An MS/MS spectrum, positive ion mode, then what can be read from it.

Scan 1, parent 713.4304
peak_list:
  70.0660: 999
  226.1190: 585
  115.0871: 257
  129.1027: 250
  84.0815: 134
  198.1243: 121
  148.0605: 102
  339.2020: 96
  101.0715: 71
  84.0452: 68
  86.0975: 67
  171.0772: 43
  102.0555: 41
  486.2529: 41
Fragments with one fitting formula: 129.1027 C6H13N2O+, 115.0871 C5H11N2O+, 101.0715 C4H9N2O+, 84.0815 C5H10N+, 84.0452 C4H6NO+, 70.0660 C4H8N+. Often a marker: 70.0660 (proline immonium); isomers are possible. Observed at 145 s.

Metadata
Source: Bacteroides vulgatus
MS platform: Q Exactive
Sample: treatment: no chemical mixture (control); strain: ATCC 8482; extract: methanol-water 1:1; method: C18 reverse phase, positive ESI, Q Exactive; time: 18 h
Project: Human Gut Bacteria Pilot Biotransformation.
